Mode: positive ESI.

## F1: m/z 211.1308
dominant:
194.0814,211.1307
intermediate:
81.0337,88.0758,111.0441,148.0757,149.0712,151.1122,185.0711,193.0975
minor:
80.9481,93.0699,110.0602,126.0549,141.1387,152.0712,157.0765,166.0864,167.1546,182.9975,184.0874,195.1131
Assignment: Composition C10H20NaO3+; not identified further. Another ion of the same compound would help confirm this. Much of the strong signal is not assigned to this ion. Elutes at 2.3 min.

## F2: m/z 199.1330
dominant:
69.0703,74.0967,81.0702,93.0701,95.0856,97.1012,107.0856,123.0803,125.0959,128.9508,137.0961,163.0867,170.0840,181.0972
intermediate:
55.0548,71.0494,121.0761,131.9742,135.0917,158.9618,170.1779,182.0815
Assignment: Composition C11H19O3+; not identified further. Elutes at 2.8 min.
Peak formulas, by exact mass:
  137.0961 C9H13O+ loss of C2H6O2
  125.0959 C8H13O+ loss of C3H6O2
  123.0803 C8H11O+ loss of C3H8O2
  107.0856 C8H11+ loss of C3H8O3
  97.1012 C7H13+ loss of C4H6O3
  95.0856 C7H11+ loss of C4H8O3
  93.0701 C7H9+ loss of C4H10O3
  81.0702 C6H9+ loss of C5H10O3
  71.0494 C4H7O+ loss of C7H12O2
  69.0703 C5H9+ loss of C6H10O3
  55.0548 C4H7+ loss of C7H12O3

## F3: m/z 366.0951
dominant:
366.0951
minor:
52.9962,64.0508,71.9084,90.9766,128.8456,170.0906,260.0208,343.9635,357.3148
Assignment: Best ion formula, uncertain: C18H17NNaO6+. Another ion of the same compound would help confirm this. Elutes at 3.3 min.

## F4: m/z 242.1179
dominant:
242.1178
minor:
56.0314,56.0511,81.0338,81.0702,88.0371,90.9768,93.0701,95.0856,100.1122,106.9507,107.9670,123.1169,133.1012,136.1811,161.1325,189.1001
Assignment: Best ion formula, uncertain: C15H16NO2+. Elutes at 4.4 min.

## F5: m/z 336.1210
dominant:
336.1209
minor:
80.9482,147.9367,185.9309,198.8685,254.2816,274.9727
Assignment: Composition C18H19NNaO4+; not identified further. Another ion of the same compound would help confirm this. Elutes at 4.6 min.

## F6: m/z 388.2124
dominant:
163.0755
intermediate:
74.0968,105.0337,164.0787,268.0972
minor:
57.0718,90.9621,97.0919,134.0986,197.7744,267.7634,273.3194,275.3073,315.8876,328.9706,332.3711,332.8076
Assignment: Best ion formula, uncertain: C22H30NO5+. Elutes at 5.4 min.
Peak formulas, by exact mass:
  163.0755 C10H11O2+
  105.0337 C7H5O+
  74.0968 C4H12N+

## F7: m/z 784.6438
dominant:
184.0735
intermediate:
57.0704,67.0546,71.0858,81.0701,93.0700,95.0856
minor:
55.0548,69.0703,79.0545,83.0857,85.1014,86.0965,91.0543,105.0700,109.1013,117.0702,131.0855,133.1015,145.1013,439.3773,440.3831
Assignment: Low-mass fragments fit 145.1013 C11H13+, 133.1015 C10H13+, 131.0855 C10H11+, 117.0702 C9H9+, 109.1013 C8H13+, 105.0700 C8H9+, 95.0856 C7H11+, 93.0700 C7H9+, 91.0543 C7H7+, 86.0965 C5H12N+, 85.1014 C6H13+, 83.0857 C6H11+, 81.0701 C6H9+, 79.0545 C6H7+, 71.0858 C5H11+, 69.0703 C5H9+, 67.0546 C5H7+, 57.0704 C4H9+. Elutes at 7.3 min.

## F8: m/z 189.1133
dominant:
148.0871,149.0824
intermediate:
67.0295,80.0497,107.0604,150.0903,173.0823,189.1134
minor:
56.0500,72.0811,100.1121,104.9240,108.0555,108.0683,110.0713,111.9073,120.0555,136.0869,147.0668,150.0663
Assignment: Tentative formulas, best first: C10H13N4+, score 0.80. Under C10H13N4+: peaks explained: 173.0823 C9H9N4+, 149.0824 C7H9N4+, 148.0871 C8H10N3+, 147.0668 C7H7N4+, 136.0869 C7H10N3+, 120.0555 C6H6N3+, 110.0713 C5H8N3+, 108.0555 C5H6N3+, 107.0604 C6H7N2+, 80.0497 C5H6N+, 72.0811 C4H10N+, 67.0295 C3H3N2+, 56.0500 C3H6N+. Precursor loses C3H6 to 147.0668. Elutes at 7.4 min.

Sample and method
Mass spectrometer: Q Exactive
Run type: pooled QC
Method: pooled QC mix
Keywords: Human milk, Breastmilk
Accession: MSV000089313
